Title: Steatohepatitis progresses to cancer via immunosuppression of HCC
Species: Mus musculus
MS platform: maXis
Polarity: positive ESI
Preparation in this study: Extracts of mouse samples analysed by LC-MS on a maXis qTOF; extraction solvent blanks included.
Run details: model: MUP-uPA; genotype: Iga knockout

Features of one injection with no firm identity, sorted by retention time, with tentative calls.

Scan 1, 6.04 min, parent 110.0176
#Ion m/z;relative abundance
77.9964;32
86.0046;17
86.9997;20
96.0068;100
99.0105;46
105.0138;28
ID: Probably not a sample metabolite as such: magnesium adduct ion, MgC2H7O2Na+. (p = 0.81)

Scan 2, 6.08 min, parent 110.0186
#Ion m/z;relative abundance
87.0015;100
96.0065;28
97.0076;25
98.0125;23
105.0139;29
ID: Probably not a sample metabolite as such: magnesium adduct ion, MgC2H7O2Na+. This scan alone may not settle the call. (p = 0.80)

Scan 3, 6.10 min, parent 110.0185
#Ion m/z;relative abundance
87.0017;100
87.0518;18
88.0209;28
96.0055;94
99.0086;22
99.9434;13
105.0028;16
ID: Probably not a sample metabolite as such: magnesium adduct ion, MgC2H7O2Na+. (p = 0.81)

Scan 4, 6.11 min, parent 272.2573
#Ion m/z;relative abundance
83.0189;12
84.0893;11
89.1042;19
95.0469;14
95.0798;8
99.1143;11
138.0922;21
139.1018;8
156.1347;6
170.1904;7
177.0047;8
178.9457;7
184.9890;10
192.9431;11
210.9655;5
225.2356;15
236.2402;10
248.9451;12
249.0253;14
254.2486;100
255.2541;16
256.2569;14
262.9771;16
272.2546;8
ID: Ion formula probably C16H34NO2+.

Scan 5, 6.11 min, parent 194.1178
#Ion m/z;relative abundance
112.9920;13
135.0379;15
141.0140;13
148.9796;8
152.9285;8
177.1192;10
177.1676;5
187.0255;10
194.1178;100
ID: Ion formula probably C11H16NO2+.

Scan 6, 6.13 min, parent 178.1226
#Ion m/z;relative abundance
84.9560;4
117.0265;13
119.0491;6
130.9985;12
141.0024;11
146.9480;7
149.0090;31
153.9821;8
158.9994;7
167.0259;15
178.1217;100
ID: The ion is C11H16NO+. This scan alone may not settle the call.

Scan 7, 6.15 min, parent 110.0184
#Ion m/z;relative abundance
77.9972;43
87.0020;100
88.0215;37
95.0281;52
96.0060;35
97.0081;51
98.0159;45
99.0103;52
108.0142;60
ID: Probably not a sample metabolite as such: magnesium adduct ion, MgC2H7O2Na+. This scan alone may not settle the call. (p = 0.80)

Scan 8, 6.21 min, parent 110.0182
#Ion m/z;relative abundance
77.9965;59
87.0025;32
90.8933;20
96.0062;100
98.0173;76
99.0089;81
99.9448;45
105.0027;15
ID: Probably not a sample metabolite as such: magnesium adduct ion, MgC2H7O2Na+. (p = 0.81)

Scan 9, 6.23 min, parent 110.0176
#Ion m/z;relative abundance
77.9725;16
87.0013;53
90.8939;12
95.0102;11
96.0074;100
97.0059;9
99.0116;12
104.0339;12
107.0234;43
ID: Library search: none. No confident formula.

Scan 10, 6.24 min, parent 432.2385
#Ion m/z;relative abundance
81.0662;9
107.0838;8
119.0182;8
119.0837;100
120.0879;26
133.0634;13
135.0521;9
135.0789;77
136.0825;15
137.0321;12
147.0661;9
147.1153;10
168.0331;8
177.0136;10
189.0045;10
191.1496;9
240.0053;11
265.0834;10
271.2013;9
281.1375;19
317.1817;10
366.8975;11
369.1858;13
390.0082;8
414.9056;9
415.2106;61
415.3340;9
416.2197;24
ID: Ion formula probably C24H34NO6+. (p = 0.88).
Peak formulas, by exact mass: 133.0634 = C9H9O+; 135.0789 = C9H11O+; 147.1153 = C11H15+; 281.1375 = C15H21O5+; 415.2106 = C24H31O6+ loss of NH3; 416.2197 = C24H32O6+•

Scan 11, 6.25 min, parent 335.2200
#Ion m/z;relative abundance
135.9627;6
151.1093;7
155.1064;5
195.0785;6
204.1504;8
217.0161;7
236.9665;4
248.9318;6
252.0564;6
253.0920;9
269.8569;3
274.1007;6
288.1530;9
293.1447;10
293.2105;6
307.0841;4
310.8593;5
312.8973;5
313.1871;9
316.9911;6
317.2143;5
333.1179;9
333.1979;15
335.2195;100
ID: Ion formula probably C20H31O4+. This scan alone may not settle the call.

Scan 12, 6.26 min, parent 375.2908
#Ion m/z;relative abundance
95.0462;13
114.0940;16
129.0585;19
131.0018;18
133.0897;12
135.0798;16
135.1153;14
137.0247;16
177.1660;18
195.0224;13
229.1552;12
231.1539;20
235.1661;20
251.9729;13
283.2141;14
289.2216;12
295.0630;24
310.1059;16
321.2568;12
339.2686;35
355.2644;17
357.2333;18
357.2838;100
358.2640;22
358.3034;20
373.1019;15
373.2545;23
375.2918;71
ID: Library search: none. No confident formula. Neutral losses: NH3 to 358.2640, 2 H2O to 339.2686, 3 H2O to 321.2568. Small ions: 135.1153 C10H15+.

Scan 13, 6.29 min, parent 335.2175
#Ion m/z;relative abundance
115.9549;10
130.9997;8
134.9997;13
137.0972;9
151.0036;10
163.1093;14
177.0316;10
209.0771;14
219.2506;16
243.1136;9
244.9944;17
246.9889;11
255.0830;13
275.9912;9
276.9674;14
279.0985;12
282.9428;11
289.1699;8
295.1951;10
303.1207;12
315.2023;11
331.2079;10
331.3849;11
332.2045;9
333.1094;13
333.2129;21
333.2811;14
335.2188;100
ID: Ion formula probably C18H32NaO4+. This scan alone may not settle the call. Some main peaks are unassigned, so the spectrum may be mixed.

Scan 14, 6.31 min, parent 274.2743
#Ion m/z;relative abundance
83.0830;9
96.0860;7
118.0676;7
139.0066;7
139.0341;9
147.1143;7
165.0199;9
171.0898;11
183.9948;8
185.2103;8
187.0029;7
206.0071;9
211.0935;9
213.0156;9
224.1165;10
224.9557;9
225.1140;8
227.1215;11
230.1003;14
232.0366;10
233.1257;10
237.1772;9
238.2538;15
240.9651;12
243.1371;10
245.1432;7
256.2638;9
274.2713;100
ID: Ion formula probably C16H36NO2+.

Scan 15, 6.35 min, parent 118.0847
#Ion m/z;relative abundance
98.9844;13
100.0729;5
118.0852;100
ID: Ion formula probably C5H12NO2+.

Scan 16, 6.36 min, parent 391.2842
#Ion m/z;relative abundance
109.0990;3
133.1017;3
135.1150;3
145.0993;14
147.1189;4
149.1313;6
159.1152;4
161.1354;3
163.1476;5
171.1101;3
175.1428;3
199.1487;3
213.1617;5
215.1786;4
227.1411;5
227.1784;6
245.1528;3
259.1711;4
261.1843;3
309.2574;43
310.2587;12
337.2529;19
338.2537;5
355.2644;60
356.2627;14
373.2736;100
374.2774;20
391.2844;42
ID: Tentatively 12-Ketolithocholic acid, CC(CCC(=O)O)C1CCC2C3CCC4CC(O)CCC4(C)C3CC(=O)C12C (C24H38O4, [M+H]+). Likely class: Steroids and steroid derivatives. (p = 0.52).
Peak formulas, by exact mass: 149.1313 = C11H17+; 163.1476 = C12H19+; 213.1617 = C16H21+; 215.1786 = C16H23+; 227.1784 = C17H23+; 309.2574 = C23H33+ loss of CH6O4; 337.2529 = C24H33O+ loss of 3 H2O; 373.2736 = C24H37O3+ loss of H2O; 391.2844 = precursor
Candidates for C24H38O4 [M+H]+, with the chance of each: 12-Ketolithocholic acid, CC(CCC(=O)O)C1CCC2C3CCC4CC(O)CCC4(C)C3CC(=O)C12C, p=0.52; CC(CCC(=O)O)C1CCC2C3CCC4CCCCC4(C)C3C(=O)C(O)C12C, p=0.07; 3beta-Hydroxy-11-oxo-5beta-cholan-24-oic Acid, CC(CCC(=O)O)C1CCC2C3CCC4CC(O)CCC4(C)C3C(=O)CC12C, p=0.04; 3a,7k-chenodeoxy-cholic-acid, CC(CCC(=O)O)C1CCC2C3C(=O)CC4CC(O)CCC4(C)C3CCC12C, p=0.04; 7beta-Hydroxy-12-oxo-5beta-cholan-24-oic Acid, CC(CCC(=O)O)C1CCC2C3C(O)CC4CCCCC4(C)C3CC(=O)C12C, p=0.04; other, p=0.29

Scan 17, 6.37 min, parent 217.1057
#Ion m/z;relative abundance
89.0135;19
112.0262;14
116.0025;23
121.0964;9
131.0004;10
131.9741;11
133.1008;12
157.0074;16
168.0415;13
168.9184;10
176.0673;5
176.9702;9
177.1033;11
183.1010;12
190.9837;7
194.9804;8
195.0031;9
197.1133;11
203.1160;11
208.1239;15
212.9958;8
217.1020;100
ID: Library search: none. No confident formula. Small ions: 133.1008 C10H13+, 121.0964 C4H13N2O2+.

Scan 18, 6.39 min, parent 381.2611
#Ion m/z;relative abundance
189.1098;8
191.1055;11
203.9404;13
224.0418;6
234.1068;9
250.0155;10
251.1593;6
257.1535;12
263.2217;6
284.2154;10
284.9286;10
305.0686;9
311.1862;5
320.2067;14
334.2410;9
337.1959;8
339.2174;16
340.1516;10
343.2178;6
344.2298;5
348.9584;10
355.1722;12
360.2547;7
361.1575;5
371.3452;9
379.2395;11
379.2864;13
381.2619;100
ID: Ion formula probably C22H37O5+. This scan alone may not settle the call.

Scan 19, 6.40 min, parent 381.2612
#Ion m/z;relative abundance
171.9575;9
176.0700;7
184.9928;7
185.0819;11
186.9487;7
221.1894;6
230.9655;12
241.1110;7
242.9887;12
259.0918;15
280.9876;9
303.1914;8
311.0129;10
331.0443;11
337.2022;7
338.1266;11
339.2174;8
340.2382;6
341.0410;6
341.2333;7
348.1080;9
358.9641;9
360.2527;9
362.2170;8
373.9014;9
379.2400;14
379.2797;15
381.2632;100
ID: Ion formula probably C22H37O5+. This scan alone may not settle the call.
